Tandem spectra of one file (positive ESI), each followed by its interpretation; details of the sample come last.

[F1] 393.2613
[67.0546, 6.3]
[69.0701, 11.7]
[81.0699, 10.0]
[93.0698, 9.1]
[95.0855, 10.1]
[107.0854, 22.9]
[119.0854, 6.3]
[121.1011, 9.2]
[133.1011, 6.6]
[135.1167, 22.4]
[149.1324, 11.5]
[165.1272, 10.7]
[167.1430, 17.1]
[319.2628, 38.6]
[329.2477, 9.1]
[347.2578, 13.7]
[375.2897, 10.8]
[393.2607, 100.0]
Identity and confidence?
Ion formula probably C21H38NaO5+. A better scan would help confirm this. It comes off at 6.4 min.
Peaks: m/z 67.0546 C5H7+; m/z 69.0701 C5H9+; m/z 81.0699 C6H9+; m/z 93.0698 C7H9+; m/z 95.0855 C7H11+; m/z 107.0854 C8H11+; m/z 119.0854 C9H11+; m/z 133.1011 C10H13+; m/z 135.1167 C10H15+; m/z 149.1324 C11H17+; m/z 165.1272 C11H17O+; m/z 167.1430 C11H19O+; m/z 319.2628 C21H35O2+; m/z 393.2607 precursor

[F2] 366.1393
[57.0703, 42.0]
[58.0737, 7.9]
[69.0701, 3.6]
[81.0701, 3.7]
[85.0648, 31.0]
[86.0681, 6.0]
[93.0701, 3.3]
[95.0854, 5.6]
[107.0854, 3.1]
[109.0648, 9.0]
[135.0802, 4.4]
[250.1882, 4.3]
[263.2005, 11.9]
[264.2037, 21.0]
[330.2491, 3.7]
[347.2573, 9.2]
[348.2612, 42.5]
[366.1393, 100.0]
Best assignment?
By mass alone: 135.0802 C9H11O+, 109.0648 C7H9O+, 107.0854 C8H11+, 95.0854 C7H11+, 93.0701 C7H9+, 85.0648 C5H9O+, 81.0701 C6H9+, 69.0701 C5H9+, 57.0703 C4H9+. It comes off at 6.4 min.

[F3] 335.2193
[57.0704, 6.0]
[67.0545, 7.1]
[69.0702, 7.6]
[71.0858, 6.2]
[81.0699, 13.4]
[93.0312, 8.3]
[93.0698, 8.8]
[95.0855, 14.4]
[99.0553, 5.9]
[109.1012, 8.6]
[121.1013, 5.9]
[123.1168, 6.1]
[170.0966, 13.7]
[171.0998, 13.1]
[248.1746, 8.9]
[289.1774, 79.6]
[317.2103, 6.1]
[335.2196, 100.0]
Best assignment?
Ion formula probably C18H32NaO4+. It comes off at 6.5 min.
Peaks: m/z 57.0704 C4H9+; m/z 67.0545 C5H7+; m/z 69.0702 C5H9+; m/z 71.0858 C5H11+; m/z 81.0699 C6H9+; m/z 93.0312 C4H6NaO+; m/z 93.0698 C7H9+; m/z 95.0855 C7H11+; m/z 109.1012 C8H13+; m/z 123.1168 C9H15+; m/z 171.0998 C7H16NaO3+; m/z 289.1774 C16H26NaO3+; m/z 335.2196 precursor

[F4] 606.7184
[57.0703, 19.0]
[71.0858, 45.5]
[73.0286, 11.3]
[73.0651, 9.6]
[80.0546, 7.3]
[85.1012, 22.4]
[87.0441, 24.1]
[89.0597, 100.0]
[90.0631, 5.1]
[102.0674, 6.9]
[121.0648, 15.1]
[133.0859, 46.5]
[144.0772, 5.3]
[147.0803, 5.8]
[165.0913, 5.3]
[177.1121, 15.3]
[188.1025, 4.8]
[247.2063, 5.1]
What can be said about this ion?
By mass alone: 165.0913 C10H13O2+, 144.0772 C5H10N3O2+, 133.0859 C6H13O3+, 121.0648 C8H9O+, 89.0597 C4H9O2+, 87.0441 C4H7O2+, 85.1012 C6H13+, 73.0651 C4H9O+, 73.0286 C3H5O2+, 71.0858 C5H11+, 57.0703 C4H9+. Possible markers: 133.0859 (polyethylene glycol unit), 89.0597 (polyethylene glycol unit). It comes off at 6.5 min.

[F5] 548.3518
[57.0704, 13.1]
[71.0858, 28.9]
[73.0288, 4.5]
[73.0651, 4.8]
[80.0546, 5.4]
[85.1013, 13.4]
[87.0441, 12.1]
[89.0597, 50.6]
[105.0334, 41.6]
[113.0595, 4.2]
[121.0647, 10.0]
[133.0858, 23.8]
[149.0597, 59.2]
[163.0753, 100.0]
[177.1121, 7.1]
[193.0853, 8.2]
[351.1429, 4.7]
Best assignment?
By mass alone: 133.0858 C6H13O3+, 121.0647 C8H9O+, 89.0597 C4H9O2+, 87.0441 C4H7O2+, 85.1013 C6H13+, 71.0858 C5H11+, 57.0704 C4H9+. Possible markers: 133.0858 (polyethylene glycol unit), 89.0597 (polyethylene glycol unit). It comes off at 6.5 min.

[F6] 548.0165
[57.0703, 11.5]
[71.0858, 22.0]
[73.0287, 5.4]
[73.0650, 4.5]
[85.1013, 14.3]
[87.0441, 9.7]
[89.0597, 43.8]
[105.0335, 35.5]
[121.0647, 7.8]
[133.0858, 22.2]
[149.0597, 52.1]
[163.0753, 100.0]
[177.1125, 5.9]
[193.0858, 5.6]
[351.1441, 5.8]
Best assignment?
By mass alone: 133.0858 C6H13O3+, 121.0647 C8H9O+, 89.0597 C4H9O2+, 87.0441 C4H7O2+, 85.1013 C6H13+, 73.0287 C3H5O2+, 71.0858 C5H11+, 57.0703 C4H9+. Possible markers: 133.0858 (polyethylene glycol unit), 89.0597 (polyethylene glycol unit). Candidate ion formulas, none certain: C18H14NO19+, score 0.23. It comes off at 6.5 min.

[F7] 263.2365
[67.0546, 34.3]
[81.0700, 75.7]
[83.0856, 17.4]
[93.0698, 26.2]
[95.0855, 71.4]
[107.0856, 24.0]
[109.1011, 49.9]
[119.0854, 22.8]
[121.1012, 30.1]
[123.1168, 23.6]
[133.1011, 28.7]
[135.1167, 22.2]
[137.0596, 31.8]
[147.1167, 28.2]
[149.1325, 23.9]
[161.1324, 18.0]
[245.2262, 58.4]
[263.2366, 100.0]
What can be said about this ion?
The ion is C18H31O+. Class: Fatty Acyls. It comes off at 6.5 min.
Peaks: m/z 67.0546 C5H7+; m/z 81.0700 C6H9+; m/z 83.0856 C6H11+; m/z 93.0698 C7H9+; m/z 95.0855 C7H11+; m/z 107.0856 C8H11+; m/z 109.1011 C8H13+; m/z 119.0854 C9H11+; m/z 123.1168 C9H15+; m/z 133.1011 C10H13+; m/z 135.1167 C10H15+; m/z 147.1167 C11H15+; m/z 149.1325 C11H17+; m/z 161.1324 C12H17+; m/z 245.2262 C18H29+; m/z 263.2366 precursor

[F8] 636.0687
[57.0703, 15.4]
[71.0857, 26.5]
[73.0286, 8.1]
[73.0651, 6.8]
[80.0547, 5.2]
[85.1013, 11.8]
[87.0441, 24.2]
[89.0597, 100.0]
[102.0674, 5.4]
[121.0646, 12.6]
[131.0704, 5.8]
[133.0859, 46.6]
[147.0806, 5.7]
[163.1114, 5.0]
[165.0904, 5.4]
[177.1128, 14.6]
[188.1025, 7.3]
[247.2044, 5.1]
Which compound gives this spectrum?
By mass alone: 133.0859 C6H13O3+, 131.0704 C6H11O3+, 121.0646 C8H9O+, 89.0597 C4H9O2+, 87.0441 C4H7O2+, 85.1013 C6H13+, 73.0651 C4H9O+, 73.0286 C3H5O2+, 71.0857 C5H11+, 57.0703 C4H9+. Possible markers: 133.0859 (polyethylene glycol unit), 89.0597 (polyethylene glycol unit). It comes off at 6.5 min.

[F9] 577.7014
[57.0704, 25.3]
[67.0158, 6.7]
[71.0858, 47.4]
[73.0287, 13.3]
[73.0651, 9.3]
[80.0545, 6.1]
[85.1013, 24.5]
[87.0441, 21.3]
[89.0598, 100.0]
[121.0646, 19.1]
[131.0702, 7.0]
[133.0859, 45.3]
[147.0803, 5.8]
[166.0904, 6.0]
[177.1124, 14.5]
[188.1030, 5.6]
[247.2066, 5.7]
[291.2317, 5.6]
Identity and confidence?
By mass alone: 133.0859 C6H13O3+, 131.0702 C6H11O3+, 121.0646 C8H9O+, 89.0598 C4H9O2+, 87.0441 C4H7O2+, 85.1013 C6H13+, 73.0651 C4H9O+, 73.0287 C3H5O2+, 71.0858 C5H11+, 57.0704 C4H9+. Possible markers: 133.0859 (polyethylene glycol unit), 89.0598 (polyethylene glycol unit). It comes off at 6.5 min.

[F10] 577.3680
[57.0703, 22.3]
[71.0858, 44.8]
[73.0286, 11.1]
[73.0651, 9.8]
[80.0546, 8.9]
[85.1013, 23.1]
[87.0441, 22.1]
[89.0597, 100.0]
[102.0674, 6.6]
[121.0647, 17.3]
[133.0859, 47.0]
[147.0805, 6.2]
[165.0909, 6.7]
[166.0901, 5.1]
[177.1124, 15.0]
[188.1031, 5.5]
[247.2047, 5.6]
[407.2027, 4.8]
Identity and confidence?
By mass alone: 133.0859 C6H13O3+, 121.0647 C8H9O+, 89.0597 C4H9O2+, 87.0441 C4H7O2+, 85.1013 C6H13+, 73.0651 C4H9O+, 73.0286 C3H5O2+, 71.0858 C5H11+, 57.0703 C4H9+. Possible markers: 133.0859 (polyethylene glycol unit), 89.0597 (polyethylene glycol unit). It comes off at 6.5 min.

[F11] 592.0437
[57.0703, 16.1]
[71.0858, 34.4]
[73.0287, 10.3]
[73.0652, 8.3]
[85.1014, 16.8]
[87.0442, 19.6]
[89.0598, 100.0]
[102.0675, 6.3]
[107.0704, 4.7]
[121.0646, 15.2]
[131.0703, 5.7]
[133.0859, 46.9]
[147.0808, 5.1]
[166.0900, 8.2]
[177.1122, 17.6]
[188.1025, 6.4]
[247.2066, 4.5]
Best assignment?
By mass alone: 133.0859 C6H13O3+, 131.0703 C6H11O3+, 121.0646 C8H9O+, 89.0598 C4H9O2+, 87.0442 C4H7O2+, 85.1014 C6H13+, 73.0652 C4H9O+, 73.0287 C3H5O2+, 71.0858 C5H11+, 57.0703 C4H9+. Possible markers: 133.0859 (polyethylene glycol unit), 89.0598 (polyethylene glycol unit). It comes off at 6.6 min.

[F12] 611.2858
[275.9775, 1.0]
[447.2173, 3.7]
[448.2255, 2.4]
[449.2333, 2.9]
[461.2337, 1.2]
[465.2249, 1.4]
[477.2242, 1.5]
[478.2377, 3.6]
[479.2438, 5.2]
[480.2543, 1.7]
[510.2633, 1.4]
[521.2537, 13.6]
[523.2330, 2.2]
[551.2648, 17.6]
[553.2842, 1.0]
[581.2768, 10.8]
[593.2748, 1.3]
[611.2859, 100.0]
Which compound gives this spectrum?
Ion formula probably C35H39N4O6+. Class: Tetrapyrroles and derivatives. It comes off at 6.6 min.
Peaks: m/z 449.2333 C29H29N4O+; m/z 461.2337 C30H29N4O+; m/z 478.2377 C32H32NO3+; m/z 479.2438 C30H31N4O2+; m/z 480.2543 C32H34NO3+; m/z 510.2633 C33H36NO4+; m/z 521.2537 C32H33N4O3+; m/z 523.2330 C31H31N4O4+; m/z 551.2648 C33H35N4O4+; m/z 581.2768 C34H37N4O5+; m/z 593.2748 C35H37N4O5+; m/z 611.2859 precursor

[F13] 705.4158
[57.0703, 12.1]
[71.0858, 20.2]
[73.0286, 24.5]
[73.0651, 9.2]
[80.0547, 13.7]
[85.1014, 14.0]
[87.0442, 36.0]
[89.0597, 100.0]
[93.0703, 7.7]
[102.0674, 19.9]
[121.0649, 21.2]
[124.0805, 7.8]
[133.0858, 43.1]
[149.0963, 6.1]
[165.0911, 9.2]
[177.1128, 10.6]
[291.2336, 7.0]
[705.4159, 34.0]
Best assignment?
By mass alone: 165.0911 C10H13O2+, 149.0963 C10H13O+, 133.0858 C6H13O3+, 121.0649 C8H9O+, 93.0703 C7H9+, 89.0597 C4H9O2+, 87.0442 C4H7O2+, 85.1014 C6H13+, 73.0651 C4H9O+, 73.0286 C3H5O2+, 71.0858 C5H11+, 57.0703 C4H9+. Possible markers: 133.0858 (polyethylene glycol unit), 89.0597 (polyethylene glycol unit). It comes off at 6.6 min.

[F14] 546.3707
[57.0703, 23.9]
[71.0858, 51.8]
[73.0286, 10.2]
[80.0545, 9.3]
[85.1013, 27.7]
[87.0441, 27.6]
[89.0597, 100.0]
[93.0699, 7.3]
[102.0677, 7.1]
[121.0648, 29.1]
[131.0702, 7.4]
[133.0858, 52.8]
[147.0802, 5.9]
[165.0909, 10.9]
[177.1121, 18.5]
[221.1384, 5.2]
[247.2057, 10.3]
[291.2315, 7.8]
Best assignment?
By mass alone: 133.0858 C6H13O3+, 131.0702 C6H11O3+, 121.0648 C8H9O+, 93.0699 C7H9+, 89.0597 C4H9O2+, 87.0441 C4H7O2+, 85.1013 C6H13+, 73.0286 C3H5O2+, 71.0858 C5H11+, 57.0703 C4H9+. Possible markers: 133.0858 (polyethylene glycol unit), 89.0597 (polyethylene glycol unit). It comes off at 6.7 min.

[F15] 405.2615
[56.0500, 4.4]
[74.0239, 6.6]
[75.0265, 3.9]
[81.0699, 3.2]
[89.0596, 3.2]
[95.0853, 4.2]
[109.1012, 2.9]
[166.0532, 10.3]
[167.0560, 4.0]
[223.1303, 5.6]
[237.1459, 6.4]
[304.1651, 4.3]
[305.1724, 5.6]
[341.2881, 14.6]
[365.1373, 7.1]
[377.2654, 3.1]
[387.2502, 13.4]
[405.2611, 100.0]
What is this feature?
C22H38NaO5+; most likely C22H38O5 as [M+Na]+. No structure assigned. A better scan would help confirm this. It comes off at 6.7 min.
Peaks: m/z 81.0699 C6H9+; m/z 95.0853 C7H11+; m/z 109.1012 C8H13+; m/z 223.1303 C11H20NaO3+; m/z 237.1459 C12H22NaO3+; m/z 304.1651 C16H25NaO4+•; m/z 305.1724 C16H26NaO4+; m/z 377.2654 C21H38NaO4+; m/z 387.2502 C22H36NaO4+; m/z 405.2611 precursor
Chance of each structure for C22H38O5 [M+Na]+: 11% CCCCCC(C=CC1C(OC)CC(O)C1CC=CCCCC(=O)O)OC; 6% COC1(C=CCCCCCCO)CCCC1(CC=CCCCC(=O)O)OC; 3% COC1CCC(CC=CCCCC(=O)O)(OC)C1C=CCCCCCCO; 80% none of these

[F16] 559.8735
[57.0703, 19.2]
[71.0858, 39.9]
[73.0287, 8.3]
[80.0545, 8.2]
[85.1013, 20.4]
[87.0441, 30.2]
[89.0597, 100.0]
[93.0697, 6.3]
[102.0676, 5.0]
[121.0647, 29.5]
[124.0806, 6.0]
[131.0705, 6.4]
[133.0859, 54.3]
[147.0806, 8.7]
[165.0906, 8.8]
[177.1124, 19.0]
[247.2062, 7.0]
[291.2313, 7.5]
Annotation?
By mass alone: 133.0859 C6H13O3+, 131.0705 C6H11O3+, 121.0647 C8H9O+, 93.0697 C7H9+, 89.0597 C4H9O2+, 87.0441 C4H7O2+, 85.1013 C6H13+, 73.0287 C3H5O2+, 71.0858 C5H11+, 57.0703 C4H9+. Possible markers: 133.0859 (polyethylene glycol unit), 89.0597 (polyethylene glycol unit). It comes off at 6.7 min.

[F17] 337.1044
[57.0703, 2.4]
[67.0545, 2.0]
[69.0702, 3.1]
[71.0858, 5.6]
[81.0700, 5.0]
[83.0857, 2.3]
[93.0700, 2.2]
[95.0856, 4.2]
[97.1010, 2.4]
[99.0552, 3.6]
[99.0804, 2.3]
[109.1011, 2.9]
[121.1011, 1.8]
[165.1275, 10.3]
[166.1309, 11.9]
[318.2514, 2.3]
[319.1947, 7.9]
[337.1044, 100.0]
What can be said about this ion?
C18H18NaO5+; most likely C18H18O5 as [M+Na]+. No structure assigned. It comes off at 6.7 min.
Peaks: m/z 57.0703 C4H9+; m/z 67.0545 C5H7+; m/z 69.0702 C5H9+; m/z 71.0858 C5H11+; m/z 81.0700 C6H9+; m/z 83.0857 C6H11+; m/z 93.0700 C7H9+; m/z 95.0856 C7H11+; m/z 97.1010 C7H13+; m/z 99.0804 C6H11O+; m/z 109.1011 C8H13+; m/z 337.1044 precursor

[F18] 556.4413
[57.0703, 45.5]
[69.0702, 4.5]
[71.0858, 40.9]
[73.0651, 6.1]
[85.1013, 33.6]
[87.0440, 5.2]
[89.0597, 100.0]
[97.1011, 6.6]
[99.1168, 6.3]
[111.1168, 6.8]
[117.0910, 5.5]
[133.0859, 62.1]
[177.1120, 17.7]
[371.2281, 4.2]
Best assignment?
Likely Octaethylene glycol monododecyl ether, CCCCCCCCCCCCOCCOCCOCCOCCOCCOCCOCCOCCO or a close isomer (C28H58O9, [M+NH4]+). It comes off at 6.7 min.
Peaks: m/z 57.0703 C4H9+; m/z 69.0702 C5H9+; m/z 71.0858 C5H11+; m/z 73.0651 C4H9O+; m/z 85.1013 C6H13+; m/z 87.0440 C4H7O2+; m/z 89.0597 C4H9O2+; m/z 97.1011 C7H13+; m/z 99.1168 C7H15+; m/z 111.1168 C8H15+; m/z 117.0910 C6H13O2+; m/z 133.0859 C6H13O3+; m/z 177.1120 C8H17O4+; m/z 371.2281 C16H35O9+
Chance of each structure for C28H58O9 [M+NH4]+: 74% Octaethylene glycol monododecyl ether, CCCCCCCCCCCCOCCOCCOCCOCCOCCOCCOCCOCCO; 26% none of these

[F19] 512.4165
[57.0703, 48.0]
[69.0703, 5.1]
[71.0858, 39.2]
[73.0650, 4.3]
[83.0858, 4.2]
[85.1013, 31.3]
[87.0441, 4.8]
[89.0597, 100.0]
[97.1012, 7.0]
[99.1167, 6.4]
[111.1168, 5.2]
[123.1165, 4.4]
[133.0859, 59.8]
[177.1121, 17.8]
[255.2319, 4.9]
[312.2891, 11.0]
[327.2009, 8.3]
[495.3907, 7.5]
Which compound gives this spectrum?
[M+NH4]+ of C26H54O8; a weak lead is Dodecylheptaglycol, CCCCCCCCCCCCOCCOCCOCCOCCOCCOCCOCCO or something close to it. Class: Organooxygen compounds. It comes off at 6.8 min.
Peaks: m/z 57.0703 C4H9+; m/z 69.0703 C5H9+; m/z 71.0858 C5H11+; m/z 73.0650 C4H9O+; m/z 83.0858 C6H11+; m/z 85.1013 C6H13+; m/z 87.0441 C4H7O2+; m/z 89.0597 C4H9O2+; m/z 97.1012 C7H13+; m/z 99.1167 C7H15+; m/z 111.1168 C8H15+; m/z 123.1165 C9H15+; m/z 133.0859 C6H13O3+; m/z 177.1121 C8H17O4+; m/z 255.2319 C16H31O2+; m/z 327.2009 C14H31O8+
Chance of each structure for C26H54O8 [M+NH4]+: 53% Dodecylheptaglycol, CCCCCCCCCCCCOCCOCCOCCOCCOCCOCCOCCO; 47% none of these

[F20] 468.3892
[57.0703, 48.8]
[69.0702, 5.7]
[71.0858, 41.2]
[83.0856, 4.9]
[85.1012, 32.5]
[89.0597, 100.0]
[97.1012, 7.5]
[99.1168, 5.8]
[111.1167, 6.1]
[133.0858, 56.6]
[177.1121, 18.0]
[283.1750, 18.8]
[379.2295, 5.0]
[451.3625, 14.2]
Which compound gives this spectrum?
[M+NH4]+ of C24H50O7; a weak lead is Hexaethylene glycol monododecyl ether, CCCCCCCCCCCCOCCOCCOCCOCCOCCOCCO or something close to it. Class: Organooxygen compounds. It comes off at 6.8 min.
Peaks: m/z 57.0703 C4H9+; m/z 69.0702 C5H9+; m/z 71.0858 C5H11+; m/z 83.0856 C6H11+; m/z 85.1012 C6H13+; m/z 97.1012 C7H13+; m/z 99.1168 C7H15+; m/z 111.1167 C8H15+; m/z 283.1750 C12H27O7+; m/z 451.3625 C24H51O7+
Chance of each structure for C24H50O7 [M+NH4]+: 57% Hexaethylene glycol monododecyl ether, CCCCCCCCCCCCOCCOCCOCCOCCOCCOCCO; 43% none of these

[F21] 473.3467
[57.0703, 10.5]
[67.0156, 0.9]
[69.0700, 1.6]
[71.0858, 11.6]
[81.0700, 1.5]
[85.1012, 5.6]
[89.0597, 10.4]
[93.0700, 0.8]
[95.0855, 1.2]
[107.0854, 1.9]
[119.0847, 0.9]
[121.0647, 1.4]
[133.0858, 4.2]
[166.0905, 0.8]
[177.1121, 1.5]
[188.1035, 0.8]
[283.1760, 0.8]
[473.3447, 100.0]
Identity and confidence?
Ion formula probably C24H50NaO7+. It comes off at 6.8 min.
Peaks: m/z 57.0703 C4H9+; m/z 67.0156 C2H4NaO+; m/z 69.0700 C5H9+; m/z 71.0858 C5H11+; m/z 81.0700 C6H9+; m/z 85.1012 C6H13+; m/z 93.0700 C7H9+; m/z 95.0855 C7H11+; m/z 107.0854 C8H11+; m/z 119.0847 C9H11+; m/z 121.0647 C8H9O+; m/z 283.1760 C12H27O7+; m/z 473.3447 precursor
Chance of each structure for C24H50O7 [M+Na]+: 20% CCCCCCCCCCOCCOCCOCCOCCOCCOCCOCC; 19% Hexaethylene glycol monododecyl ether, CCCCCCCCCCCCOCCOCCOCCOCCOCCOCCO; 61% none of these

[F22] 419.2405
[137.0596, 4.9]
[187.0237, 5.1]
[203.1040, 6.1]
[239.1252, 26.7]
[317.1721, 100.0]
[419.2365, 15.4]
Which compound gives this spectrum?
C22H36NaO6+; most likely C22H36O6 as [M+Na]+. No structure assigned. It comes off at 6.8 min.
Peaks: m/z 137.0596 C8H9O2+; m/z 187.0237 C7H7O6+; m/z 203.1040 C11H16NaO2+; m/z 239.1252 C11H20NaO4+; m/z 317.1721 C17H26NaO4+; m/z 419.2365 precursor

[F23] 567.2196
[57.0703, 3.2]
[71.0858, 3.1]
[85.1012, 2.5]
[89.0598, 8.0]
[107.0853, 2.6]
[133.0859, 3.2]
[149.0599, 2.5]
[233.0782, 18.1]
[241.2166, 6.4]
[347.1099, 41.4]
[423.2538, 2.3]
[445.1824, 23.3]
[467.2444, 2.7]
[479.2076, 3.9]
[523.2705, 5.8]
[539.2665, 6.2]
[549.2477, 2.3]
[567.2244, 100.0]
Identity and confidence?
By mass alone: 133.0859 C6H13O3+, 107.0853 C8H11+, 89.0598 C4H9O2+, 85.1012 C6H13+, 71.0858 C5H11+, 57.0703 C4H9+. Possible markers: 89.0598 (polyethylene glycol unit). Candidate ion formulas, none certain: C29H36NaO10+, score 0.34. It comes off at 6.8 min.

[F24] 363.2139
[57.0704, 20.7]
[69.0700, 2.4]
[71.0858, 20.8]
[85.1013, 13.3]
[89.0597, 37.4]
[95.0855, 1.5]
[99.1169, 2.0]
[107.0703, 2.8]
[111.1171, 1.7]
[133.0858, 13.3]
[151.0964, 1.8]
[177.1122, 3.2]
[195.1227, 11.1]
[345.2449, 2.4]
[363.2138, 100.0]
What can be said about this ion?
C19H32NaO5+; most likely C19H32O5 as [M+Na]+. No structure assigned. This ion alone may not settle the call. It comes off at 6.8 min.
Peaks: m/z 57.0704 C4H9+; m/z 69.0700 C5H9+; m/z 71.0858 C5H11+; m/z 85.1013 C6H13+; m/z 95.0855 C7H11+; m/z 99.1169 C7H15+; m/z 107.0703 C4H11O3+; m/z 111.1171 C8H15+; m/z 151.0964 C6H15O4+; m/z 195.1227 C8H19O5+; m/z 363.2138 precursor

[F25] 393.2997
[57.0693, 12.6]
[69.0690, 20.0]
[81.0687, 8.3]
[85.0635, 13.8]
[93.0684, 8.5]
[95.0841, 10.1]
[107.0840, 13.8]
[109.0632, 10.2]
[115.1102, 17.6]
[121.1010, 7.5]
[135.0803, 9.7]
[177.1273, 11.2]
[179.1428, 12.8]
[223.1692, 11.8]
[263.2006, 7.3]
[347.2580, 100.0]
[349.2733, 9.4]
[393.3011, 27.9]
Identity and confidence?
Ion formula probably C24H41O4+. It comes off at 6.8 min.
Peaks: m/z 57.0693 C4H9+; m/z 69.0690 C5H9+; m/z 135.0803 C9H11O+; m/z 177.1273 C12H17O+; m/z 179.1428 C12H19O+; m/z 223.1692 C14H23O2+; m/z 263.2006 C17H27O2+; m/z 347.2580 C22H35O3+; m/z 349.2733 C22H37O3+; m/z 393.3011 precursor

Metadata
Source given for the study: environmental samples
MS platform: Q Exactive
Preparation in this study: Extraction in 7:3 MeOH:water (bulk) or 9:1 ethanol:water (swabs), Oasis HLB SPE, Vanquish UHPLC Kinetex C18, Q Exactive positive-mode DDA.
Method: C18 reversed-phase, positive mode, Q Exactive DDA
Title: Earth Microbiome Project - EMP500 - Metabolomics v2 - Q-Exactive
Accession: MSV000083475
